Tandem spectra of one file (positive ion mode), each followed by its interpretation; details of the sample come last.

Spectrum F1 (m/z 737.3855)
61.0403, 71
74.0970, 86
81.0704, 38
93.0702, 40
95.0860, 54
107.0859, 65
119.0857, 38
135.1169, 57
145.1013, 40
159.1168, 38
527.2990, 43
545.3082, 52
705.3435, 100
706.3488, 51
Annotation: By mass alone: 119.0857 C9H11+, 107.0859 C8H11+, 95.0860 C7H11+, 93.0702 C7H9+, 81.0704 C6H9+, 74.0970 C4H12N+. RT 6.0 min.

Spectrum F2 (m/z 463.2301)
74.0970, 35
81.0703, 18 "C6H9+"
93.0703, 13 "C7H9+"
95.0859, 20 "C7H11+"
107.0859, 16 "C8H11+"
109.1014, 14 "C8H13+"
119.0856, 10 "C9H11+"
121.1014, 11
126.0220, 27
133.1013, 10
135.1168, 11
137.1324, 28 "C10H17+"
161.1326, 9 "C12H17+"
463.2290, 100 "C20H40KO9+ precursor"
Annotation: Likely formula C20H40O9 ([M+K]+, ion C20H40KO9+). Another ion of the same compound would help confirm this. RT 6.1 min.

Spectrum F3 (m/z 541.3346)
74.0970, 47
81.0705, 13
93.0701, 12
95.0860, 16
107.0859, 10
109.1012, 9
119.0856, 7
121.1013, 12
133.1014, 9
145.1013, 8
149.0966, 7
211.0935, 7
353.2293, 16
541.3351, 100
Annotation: By mass alone: 149.0966 C10H13O+, 119.0856 C9H11+, 109.1012 C8H13+, 107.0859 C8H11+, 95.0860 C7H11+, 93.0701 C7H9+. RT 6.1 min.

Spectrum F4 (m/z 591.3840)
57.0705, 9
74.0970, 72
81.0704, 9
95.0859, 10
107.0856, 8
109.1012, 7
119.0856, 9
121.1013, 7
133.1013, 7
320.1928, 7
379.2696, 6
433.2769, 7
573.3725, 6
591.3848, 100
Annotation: By mass alone: 119.0856 C9H11+, 109.1012 C8H13+, 107.0856 C8H11+, 95.0859 C7H11+, 81.0704 C6H9+, 74.0970 C4H12N+. Formula candidates: C29H55N2O10+ (score 0.43, explains 77%). RT 6.1 min.

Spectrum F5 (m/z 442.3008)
59.0498, 19 "C3H7O+"
69.0705, 7 "C5H9+"
73.0654, 8 "C4H9O+"
85.1017, 56 "C6H13+"
87.0445, 18 "C4H7O2+"
89.0601, 64 "C4H9O2+"
103.0393, 100 "C4H7O3+"
103.0756, 20 "C5H11O2+"
129.1274, 11 "C8H17O+"
131.0703, 6 "C6H11O3+"
133.0860, 14
147.0651, 7 "C6H11O4+"
147.1015, 6 "C7H15O3+"
173.1535, 7 "C10H21O2+"
Annotation: Tentatively CCCCCCOCCOCCOCCOCCOCCOCCOCC(=O)O (C20H40O9, [M+NH4]+). RT 6.1 min.
Ranked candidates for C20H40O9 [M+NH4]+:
- CCCCCCOCCOCCOCCOCCOCCOCCOCC(=O)O, p=0.55
- other, p=0.45

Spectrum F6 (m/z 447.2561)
389.2505, 31 "C18H38NaO7+ loss of C2H2O2"
390.2541, 7
447.2558, 100 "C20H40NaO9+ precursor"
Annotation: Tentative composition C20H40NaO9+. RT 6.1 min.

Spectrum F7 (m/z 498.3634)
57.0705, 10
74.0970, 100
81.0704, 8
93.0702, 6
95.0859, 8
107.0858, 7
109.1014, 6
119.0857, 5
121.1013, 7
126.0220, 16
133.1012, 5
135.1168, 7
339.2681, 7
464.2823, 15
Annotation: By mass alone: 109.1014 C8H13+, 107.0858 C8H11+, 95.0859 C7H11+, 93.0702 C7H9+, 81.0704 C6H9+, 74.0970 C4H12N+. Formula candidates: C24H52NO9+ (score 0.49, explains 66%). RT 6.1 min.

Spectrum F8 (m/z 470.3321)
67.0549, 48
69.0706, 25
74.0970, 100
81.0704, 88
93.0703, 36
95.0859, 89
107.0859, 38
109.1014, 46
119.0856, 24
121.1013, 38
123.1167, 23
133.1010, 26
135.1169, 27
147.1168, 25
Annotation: By mass alone: 119.0856 C9H11+, 109.1014 C8H13+, 107.0859 C8H11+, 95.0859 C7H11+, 93.0703 C7H9+, 81.0704 C6H9+. RT 6.1 min.

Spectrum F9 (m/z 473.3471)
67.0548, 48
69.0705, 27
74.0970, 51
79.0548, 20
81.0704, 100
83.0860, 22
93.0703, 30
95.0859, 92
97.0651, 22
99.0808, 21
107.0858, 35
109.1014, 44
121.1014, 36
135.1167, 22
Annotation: By mass alone: 109.1014 C8H13+, 107.0858 C8H11+, 99.0808 C6H11O+, 97.0651 C6H9O+, 95.0859 C7H11+, 93.0703 C7H9+, 83.0860 C6H11+, 81.0704 C6H9+, 79.0548 C6H7+. RT 6.1 min.

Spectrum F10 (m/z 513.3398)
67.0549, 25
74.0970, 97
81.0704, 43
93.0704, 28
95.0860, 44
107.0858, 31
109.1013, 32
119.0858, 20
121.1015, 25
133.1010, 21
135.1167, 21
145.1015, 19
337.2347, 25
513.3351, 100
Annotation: By mass alone: 119.0858 C9H11+, 109.1013 C8H13+, 107.0858 C8H11+, 95.0860 C7H11+, 93.0704 C7H9+, 81.0704 C6H9+. RT 6.1 min.

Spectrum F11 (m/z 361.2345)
74.0970, 2
81.0705, 3 "C6H9+"
93.0702, 3 "C7H9+"
95.0859, 3 "C7H11+"
107.0857, 3 "C8H11+"
109.1012, 2 "C8H13+"
119.0854, 2 "C9H11+"
121.1015, 2
159.1169, 2
325.2133, 8
326.2162, 2
343.2240, 31 "C20H32NaO3+ loss of H2O"
344.2268, 8
361.2345, 100 "C20H34NaO4+ precursor"
Annotation: Likely formula C20H34O4 ([M+Na]+, ion C20H34NaO4+). This scan alone may not settle the call. RT 6.1 min.

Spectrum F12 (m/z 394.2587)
57.0705, 9 "C4H9+"
69.0705, 9 "C5H9+"
74.0969, 67
81.0704, 19 "C6H9+"
83.0496, 11 "C5H7O+"
83.0860, 9 "C6H11+"
95.0859, 24 "C7H11+"
107.0856, 8 "C8H11+"
109.1014, 22 "C8H13+"
119.0859, 8 "C9H11+"
120.0809, 100
121.0843, 11
166.0862, 54 "C9H12NO2+"
175.0154, 10
Annotation: Ion formula C22H36NO5+; adduct and structure open. This scan alone may not settle the call. RT 6.1 min.

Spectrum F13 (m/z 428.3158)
74.0970, 85 "C4H12N+"
81.0705, 25 "C6H9+"
93.0705, 17 "C7H9+"
95.0859, 29 "C7H11+"
107.0857, 22 "C8H11+"
109.1013, 17 "C8H13+"
133.0649, 64 "C9H9O+"
133.1012, 19
159.1173, 17
218.1536, 23 "C14H20NO+"
262.1799, 100 "C16H24NO2+"
331.2507, 78 "C21H33NO2+•"
332.2531, 22
428.3178, 19 "C27H42NO3+ precursor"
Annotation: Tentative composition C27H42NO3+. RT 6.1 min.

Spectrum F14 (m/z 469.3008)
57.0705, 10 "C4H9+"
59.0498, 20 "C3H7O+"
69.0704, 11 "C5H9+"
73.0654, 9 "C4H9O+"
74.0970, 21
81.0704, 12 "C6H9+"
85.1016, 52 "C6H13+"
87.0445, 21 "C4H7O2+"
89.0601, 66 "C4H9O2+"
95.0858, 13 "C7H11+"
103.0393, 100 "C4H7O3+"
103.0755, 11 "C5H11O2+"
121.1013, 8
133.0860, 10
Annotation: Tentative composition C22H45O10+. Another ion of the same compound would help confirm this. RT 6.1 min.

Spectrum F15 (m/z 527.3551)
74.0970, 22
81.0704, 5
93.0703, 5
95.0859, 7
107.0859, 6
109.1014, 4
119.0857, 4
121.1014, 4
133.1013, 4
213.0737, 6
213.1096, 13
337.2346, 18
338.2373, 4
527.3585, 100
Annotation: By mass alone: 119.0857 C9H11+, 109.1014 C8H13+, 107.0859 C8H11+, 95.0859 C7H11+, 93.0703 C7H9+, 81.0704 C6H9+. RT 6.1 min.

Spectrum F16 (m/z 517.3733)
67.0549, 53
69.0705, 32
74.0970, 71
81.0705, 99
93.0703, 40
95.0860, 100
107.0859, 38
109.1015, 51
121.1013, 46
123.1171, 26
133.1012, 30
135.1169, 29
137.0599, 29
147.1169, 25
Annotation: By mass alone: 137.0599 C8H9O2+, 109.1015 C8H13+, 107.0859 C8H11+, 95.0860 C7H11+, 93.0703 C7H9+. RT 6.1 min.

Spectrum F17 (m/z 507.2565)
67.0549, 6 "C5H7+"
74.0970, 52
81.0704, 12 "C6H9+"
93.0704, 8 "C7H9+"
95.0860, 16 "C7H11+"
107.0857, 10 "C8H11+"
109.1014, 10 "C8H13+"
119.0855, 8 "C9H11+"
121.1013, 8
133.1011, 7
137.0597, 7 "C8H9O2+"
145.1015, 7
147.1170, 7
507.2562, 100 "C22H44KO10+ precursor"
Annotation: Likely formula C22H44O10 ([M+K]+, ion C22H44KO10+). Another ion of the same compound would help confirm this. RT 6.1 min.

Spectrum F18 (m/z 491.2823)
74.0969, 2
433.2764, 35 "C20H42NaO8+ loss of C2H2O2"
434.2801, 8
491.2818, 100 "C22H44NaO10+ precursor"
Annotation: Likely formula C22H44O10 ([M+Na]+, ion C22H44NaO10+). Class: Carboxylic acids and derivatives. RT 6.1 min.
Ranked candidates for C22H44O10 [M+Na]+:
- CCCCCCOCCOCCOCCOCCOCCOCCOCCOCC(=O)O, p=0.48
- other, p=0.52

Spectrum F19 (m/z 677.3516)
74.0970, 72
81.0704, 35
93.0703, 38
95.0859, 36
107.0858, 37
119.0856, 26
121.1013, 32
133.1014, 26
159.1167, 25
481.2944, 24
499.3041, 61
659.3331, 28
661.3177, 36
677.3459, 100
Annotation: By mass alone: 119.0856 C9H11+, 107.0858 C8H11+, 95.0859 C7H11+, 93.0703 C7H9+, 81.0704 C6H9+. RT 6.1 min.

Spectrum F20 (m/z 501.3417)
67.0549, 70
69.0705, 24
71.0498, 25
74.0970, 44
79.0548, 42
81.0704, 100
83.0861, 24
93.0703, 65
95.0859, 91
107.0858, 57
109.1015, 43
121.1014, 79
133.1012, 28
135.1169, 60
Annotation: By mass alone: 109.1015 C8H13+, 107.0858 C8H11+, 95.0859 C7H11+, 93.0703 C7H9+, 83.0861 C6H11+, 81.0704 C6H9+, 79.0548 C6H7+. RT 6.1 min.

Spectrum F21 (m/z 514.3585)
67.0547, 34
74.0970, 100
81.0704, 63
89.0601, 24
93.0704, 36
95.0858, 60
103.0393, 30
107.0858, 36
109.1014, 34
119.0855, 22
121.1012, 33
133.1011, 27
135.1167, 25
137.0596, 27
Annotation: By mass alone: 119.0855 C9H11+, 109.1014 C8H13+, 107.0858 C8H11+, 103.0393 C4H7O3+, 95.0858 C7H11+, 93.0704 C7H9+, 89.0601 C4H9O2+, 81.0704 C6H9+, 67.0547 C5H7+. RT 6.1 min.

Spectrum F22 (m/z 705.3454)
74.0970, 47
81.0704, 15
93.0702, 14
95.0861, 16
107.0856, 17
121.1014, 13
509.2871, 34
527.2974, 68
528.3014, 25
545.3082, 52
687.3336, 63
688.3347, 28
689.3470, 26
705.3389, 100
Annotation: By mass alone: 107.0856 C8H11+, 95.0861 C7H11+, 93.0702 C7H9+, 81.0704 C6H9+. RT 6.1 min.

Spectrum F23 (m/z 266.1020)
67.0548, 32 "C5H7+"
81.0704, 42 "C6H9+"
93.0704, 33 "C7H9+"
95.0860, 45 "C7H11+"
109.0651, 33 "C7H9O+"
109.1014, 34 "C8H13+"
121.0653, 30 "C8H9O+"
137.0597, 37 "C8H9O2+"
162.0910, 25 "C10H12NO+"
164.0705, 100 "C9H10NO2+"
165.0546, 44 "C9H9O3+"
183.1161, 23
206.0810, 73 "C11H12NO3+ loss of C2H4O2"
211.1478, 31
Annotation: Tentative composition C13H16NO5+. RT 6.1 min.

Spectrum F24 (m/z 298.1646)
57.0706, 14 "C4H9+"
74.0970, 100 "C4H12N+"
95.0859, 11 "C7H11+"
107.0859, 10 "C8H11+"
109.1015, 12 "C8H13+"
131.0854, 11
133.1012, 12
145.1012, 20
155.0852, 11 "C12H11+"
159.1166, 10
171.1170, 9 "C13H15+"
197.1328, 10
211.1484, 10
253.1946, 15
Annotation: Tentative composition C15H24NO5+. RT 6.1 min.

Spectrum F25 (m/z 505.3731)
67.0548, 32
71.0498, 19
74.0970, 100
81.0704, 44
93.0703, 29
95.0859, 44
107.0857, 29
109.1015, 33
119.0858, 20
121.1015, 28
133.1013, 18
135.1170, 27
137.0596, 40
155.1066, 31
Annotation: By mass alone: 155.1066 C9H15O2+, 119.0858 C9H11+, 109.1015 C8H13+, 107.0857 C8H11+, 95.0859 C7H11+, 93.0703 C7H9+, 81.0704 C6H9+. RT 6.2 min.

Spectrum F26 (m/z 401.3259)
57.0706, 29 "C4H9+"
67.0549, 32 "C5H7+"
74.0970, 100
81.0704, 47 "C6H9+"
93.0701, 32 "C7H9+"
95.0860, 59 "C7H11+"
105.0701, 28 "C8H9+"
107.0858, 36 "C8H11+"
109.1016, 31 "C8H13+"
119.0857, 29 "C9H11+"
121.1014, 46
131.0854, 26
133.1010, 24
135.1175, 24
Annotation: Tentative composition C23H45O5+. RT 6.2 min.

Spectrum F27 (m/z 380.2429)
57.0706, 14 "C4H9+"
67.0549, 18 "C5H7+"
69.0703, 12 "C5H9+"
74.0970, 66 "C4H12N+"
81.0704, 33 "C6H9+"
93.0704, 12 "C7H9+"
95.0859, 58 "C7H11+"
109.1013, 18 "C8H13+"
119.0855, 14 "C9H11+"
120.0809, 100 "C8H10N+"
121.1012, 12
161.1325, 16 "C12H17+"
166.0861, 54 "C9H12NO2+"
169.1586, 31 "C11H21O+"
Annotation: Likely formula C21H33NO5 ([M+H]+, ion C21H34NO5+). RT 6.2 min.

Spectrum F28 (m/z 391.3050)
57.0706, 100 "C4H9+"
67.0548, 58 "C5H7+"
69.0705, 35 "C5H9+"
74.0969, 45
81.0704, 99 "C6H9+"
83.0860, 37 "C6H11+"
93.0703, 51 "C7H9+"
95.0859, 80 "C7H11+"
97.1015, 36 "C7H13+"
107.0857, 48 "C8H11+"
109.1014, 45 "C8H13+"
121.1012, 56
319.2629, 63 "C21H35O2+ loss of H8O4"
337.2728, 36
Annotation: Likely formula C21H42O6 ([M+H]+, ion C21H43O6+). RT 6.2 min.

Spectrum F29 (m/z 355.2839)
57.0706, 100 "C4H9+"
67.0549, 59 "C5H7+"
69.0705, 38 "C5H9+"
71.0861, 35 "C5H11+"
81.0704, 90 "C6H9+"
83.0861, 32 "C6H11+"
93.0703, 43 "C7H9+"
95.0859, 75 "C7H11+"
97.1016, 34 "C7H13+"
107.0859, 37 "C8H11+"
109.1015, 43 "C8H13+"
121.1013, 43
319.2630, 48 "C21H35O2+ loss of 2 H2O"
337.2730, 33 "C21H37O3+ loss of H2O"
Annotation: Likely formula C21H38O4 ([M+H]+, ion C21H39O4+). RT 6.2 min.

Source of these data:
Source given for the study: environmental samples
Acquired on: Q Exactive HF
Study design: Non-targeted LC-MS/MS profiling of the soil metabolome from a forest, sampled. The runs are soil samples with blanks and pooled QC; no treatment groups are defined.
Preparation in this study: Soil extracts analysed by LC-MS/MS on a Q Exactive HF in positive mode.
This injection: method: positive mode LC-MS/MS, Q Exactive HF; material: forest soil; setting: forest
Study: Tuebingen Forest Soil Meta-Metabolome
MassIVE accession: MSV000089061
